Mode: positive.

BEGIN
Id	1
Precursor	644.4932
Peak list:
(371.2272) 137 C16H35O9+ / (257.2473) 73 C16H33O2+ /
(199.2054) 201 C13H27O+ / (177.1120) 227 C8H17O4+ /
(141.1637) 104 C10H21+ / (133.0858) 502 C6H13O3+ /
(117.0914) 48 C6H13O2+ / (99.1173) 95 C7H15+ /
(89.0602) 705 C4H9O2+ / (87.0446) 82 C4H7O2+ /
(85.1017) 843 C6H13+ / (71.0862) 922 C5H11+ /
(59.0499) 284 C3H7O+ / (57.0707) 1000 C4H9+
END
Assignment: Tentatively CCCCCCCCCCCCOCCOCCOCCOCCOCCOCCOCCOCCOCCOCCO or a related isomer (C32H66O11, [M+NH4]+). Class: Organooxygen compounds. Estimated probability 0.52. CE 27.5.
Structure candidates for C32H66O11 [M+NH4]+, most likely first: CCCCCCCCCCCCOCCOCCOCCOCCOCCOCCOCCOCCOCCOCCO, p=0.52; none of these, p=0.48

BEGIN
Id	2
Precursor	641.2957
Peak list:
(623.2858) 1000 C36H39N4O6+ / (609.2688) 154 /
(605.2731) 87 / (591.2592) 549 C35H35N4O5+ /
(563.2635) 91 / (549.2482) 194 C30H35N3O7+• /
(547.2720) 78 C34H35N4O3+ / (545.2546) 89 /
(463.2141) 121 C29H27N4O2+ / (434.2417) 88 /
(422.2434) 134 C25H32N3O3+ / (421.2377) 81 /
(267.1491) 181 C17H19N2O+ / (225.1382) 113 C15H17N2+
END
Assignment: C36H41N4O7+; most likely C36H40N4O7 as [M+H]+. No structure assigned. Class: Tetrapyrroles and derivatives. Estimated probability 0.89. CE 27.5.

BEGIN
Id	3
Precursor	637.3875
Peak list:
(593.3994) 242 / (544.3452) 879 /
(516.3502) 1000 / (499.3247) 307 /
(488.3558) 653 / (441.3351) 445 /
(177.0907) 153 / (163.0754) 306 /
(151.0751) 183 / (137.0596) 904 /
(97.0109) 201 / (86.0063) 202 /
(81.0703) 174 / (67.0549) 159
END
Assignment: Losses from the precursor: CO2 to 593.3994. Small ions: 81.0703 C6H9+, 67.0549 C5H7+. Formula: undetermined. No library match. CE 27.5.

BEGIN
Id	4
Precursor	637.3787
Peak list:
(313.2731) 1000 C19H37O3+ / (239.2367) 188 C16H31O+ /
(127.0390) 238 C6H7O3+ / (97.0288) 494 C5H5O2+ /
(95.0859) 141 C7H11+ / (91.0394) 348 C3H7O3+ /
(85.0289) 614 C4H5O2+ / (81.0340) 157 C5H5O+ /
(73.0290) 172 C3H5O2+ / (71.0862) 190 C5H11+ /
(69.0342) 183 C4H5O+ / (61.0292) 476 C2H5O2+ /
(57.0706) 218 C4H9+ / (57.0343) 160 C3H5O+
END
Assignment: Tentative composition C31H57O13+. CE 27.5.

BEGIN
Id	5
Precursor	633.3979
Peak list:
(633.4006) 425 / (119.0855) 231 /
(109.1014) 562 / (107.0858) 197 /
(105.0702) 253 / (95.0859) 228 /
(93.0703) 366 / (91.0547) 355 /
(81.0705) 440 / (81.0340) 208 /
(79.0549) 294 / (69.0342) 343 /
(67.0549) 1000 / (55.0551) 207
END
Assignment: Small ions: 119.0855 C9H11+, 109.1014 C8H13+, 107.0858 C8H11+, 105.0702 C8H9+, 95.0859 C7H11+, 93.0703 C7H9+, 91.0547 C7H7+, 81.0705 C6H9+, 81.0340 C5H5O+, 79.0549 C6H7+. Possible markers: 91.0547 (benzyl or tropylium). Formula: undetermined. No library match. CE 27.5.

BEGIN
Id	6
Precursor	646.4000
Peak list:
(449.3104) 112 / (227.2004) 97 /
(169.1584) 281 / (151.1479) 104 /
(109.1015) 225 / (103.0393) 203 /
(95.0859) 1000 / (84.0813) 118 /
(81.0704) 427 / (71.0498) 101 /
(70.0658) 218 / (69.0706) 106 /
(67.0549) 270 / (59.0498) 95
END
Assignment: Formula candidates: C29H60NO14+ (82% of fragment height). Assuming C29H60NO14+: main product ions: 449.3104 C23H45O8+, 227.2004 C14H27O2+, 169.1584 C11H21O+, 151.1479 C11H19+, 109.1015 C8H13+, 103.0393 C4H7O3+, 95.0859 C7H11+, 81.0704 C6H9+, 71.0498 C4H7O+, 69.0706 C5H9+, 67.0549 C5H7+, 59.0498 C3H7O+. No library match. CE 27.5.

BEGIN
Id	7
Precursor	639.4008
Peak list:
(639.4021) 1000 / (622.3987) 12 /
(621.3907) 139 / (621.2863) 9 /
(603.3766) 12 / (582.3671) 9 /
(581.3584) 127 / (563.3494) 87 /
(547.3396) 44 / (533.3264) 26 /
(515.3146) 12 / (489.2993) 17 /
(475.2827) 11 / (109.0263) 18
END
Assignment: Losses from the precursor: H2O to 621.3907. Formula: undetermined. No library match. CE 27.5.

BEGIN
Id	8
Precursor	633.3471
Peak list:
(309.2419) 733 C19H33O3+ / (145.0493) 216 C6H9O4+ /
(127.0390) 344 C6H7O3+ / (97.0288) 717 C5H5O2+ /
(95.0860) 267 C7H11+ / (91.0394) 603 C3H7O3+ /
(85.0289) 1000 C4H5O2+ / (81.0704) 576 C6H9+ /
(81.0340) 237 C5H5O+ / (73.0291) 244 C3H5O2+ /
(69.0342) 313 C4H5O+ / (67.0549) 423 C5H7+ /
(61.0292) 737 C2H5O2+ / (57.0343) 237 C3H5O+
END
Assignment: Tentative composition C31H53O13+. CE 27.5.

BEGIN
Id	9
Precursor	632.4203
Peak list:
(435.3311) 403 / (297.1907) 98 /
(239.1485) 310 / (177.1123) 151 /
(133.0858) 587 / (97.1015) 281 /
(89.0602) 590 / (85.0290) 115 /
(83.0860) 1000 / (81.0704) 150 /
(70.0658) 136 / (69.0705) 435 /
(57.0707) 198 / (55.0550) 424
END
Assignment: Small ions: 133.0858 C6H13O3+, 97.1015 C7H13+, 89.0602 C4H9O2+, 85.0290 C4H5O2+, 83.0860 C6H11+, 81.0704 C6H9+, 69.0705 C5H9+. Possible markers: 133.0858 (polyethylene glycol unit), 89.0602 (polyethylene glycol unit). Formula candidates: C29H62NO13+ (84% of fragment height). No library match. CE 27.5.

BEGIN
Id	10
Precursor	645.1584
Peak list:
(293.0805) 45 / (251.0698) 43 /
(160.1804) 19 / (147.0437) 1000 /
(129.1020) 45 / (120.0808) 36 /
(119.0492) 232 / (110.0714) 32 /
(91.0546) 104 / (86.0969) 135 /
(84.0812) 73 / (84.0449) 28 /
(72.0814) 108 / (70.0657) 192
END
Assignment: Small ions: 91.0546 C7H7+, 86.0969 C5H12N+, 84.0812 C5H10N+, 72.0814 C4H10N+, 70.0657 C4H8N+. Possible markers: 70.0657 (proline immonium). Formula: undetermined. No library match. CE 27.5.

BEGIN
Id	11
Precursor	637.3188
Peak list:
(506.2240) 112 C23H32N5O8+ / (478.2292) 105 C22H32N5O7+ /
(343.1609) 119 / (295.1648) 141 C15H23N2O4+ /
(261.1596) 76 C15H21N2O2+ / (251.1024) 70 C12H15N2O4+ /
(171.1127) 171 C8H15N2O2+ / (143.1177) 523 C7H15N2O+ /
(136.0755) 1000 C8H10NO+ / (119.0492) 85 C8H7O+ /
(91.0547) 97 C7H7+ / (86.0969) 637 C5H12N+ /
(75.0559) 111 C2H7N2O+ / (70.0658) 68 C4H8N+
END
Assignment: C29H45N6O10+; most likely C29H44N6O10 as [M+H]+. No structure assigned. Estimated probability 0.76. CE 27.5.

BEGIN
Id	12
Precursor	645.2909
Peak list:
(645.2910) 1000 C35H41N4O8+ (precursor) / (627.2805) 54 C35H39N4O7+ /
(613.2665) 47 C34H37N4O7+ / (586.2719) 77 /
(585.2717) 82 C33H37N4O6+ / (526.2540) 57 C28H36N3O7+ /
(525.2498) 94 / (513.2498) 62 C30H33N4O4+ /
(499.2319) 110 / (481.2230) 37 /
(439.2136) 36 / (425.1964) 74 /
(379.1904) 27 C24H27O4+ / (261.1391) 57 C18H17N2+
END
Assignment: Tentative composition C35H41N4O8+. Estimated probability 0.59. CE 27.5.

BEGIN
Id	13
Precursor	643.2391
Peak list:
(643.2384) 601 C34H35N4O9+ (precursor) / (615.2443) 135 C33H35N4O8+ /
(583.2184) 1000 C32H31N4O7+ / (555.2235) 367 C31H31N4O6+ /
(496.1708) 132 C25H26N3O8+ / (481.1468) 146 /
(469.1873) 123 / (468.1788) 162 /
(467.1712) 272 / (453.1530) 200 C23H23N3O7+• /
(441.1927) 402 / (439.1353) 158 /
(426.1688) 110 / (425.1625) 137
END
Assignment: C34H35N4O9+; most likely C34H34N4O9 as [M+H]+. No structure assigned. Estimated probability 0.79. CE 27.5.

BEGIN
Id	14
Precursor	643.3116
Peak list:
(643.3092) 65 C36H43N4O7+ (precursor) / (599.3219) 1000 C35H43N4O5+ /
(584.3015) 59 / (583.2867) 77 /
(567.2954) 252 C34H39N4O4+ / (511.2711) 130 C31H35N4O3+ /
(495.2717) 50 / (465.2286) 108 /
(423.2179) 73 / (421.2380) 49 /
(409.2009) 83 C25H29O5+ / (407.2216) 51 C26H31O4+ /
(392.2000) 52 / (377.1751) 51 C24H25O4+
END
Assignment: Tentative composition C36H43N4O7+. Estimated probability 0.54. CE 27.5.

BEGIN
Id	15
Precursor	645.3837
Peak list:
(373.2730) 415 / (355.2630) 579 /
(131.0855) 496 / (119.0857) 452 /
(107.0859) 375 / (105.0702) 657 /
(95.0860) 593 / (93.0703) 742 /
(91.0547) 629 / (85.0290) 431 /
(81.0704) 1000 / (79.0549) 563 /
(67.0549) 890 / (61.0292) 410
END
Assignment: Small ions: 131.0855 C10H11+, 119.0857 C9H11+, 107.0859 C8H11+, 105.0702 C8H9+, 95.0860 C7H11+, 93.0703 C7H9+, 91.0547 C7H7+, 85.0290 C4H5O2+, 81.0704 C6H9+, 79.0549 C6H7+. Possible markers: 91.0547 (benzyl or tropylium). Formula: undetermined. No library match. CE 27.5.

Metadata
Organism listed for the study: Polygonatum cyrtonema
Instrument: Q Exactive
Project: Reference metabolome of Polygonatum cyrtonema, several tissues, redundant spectra removed
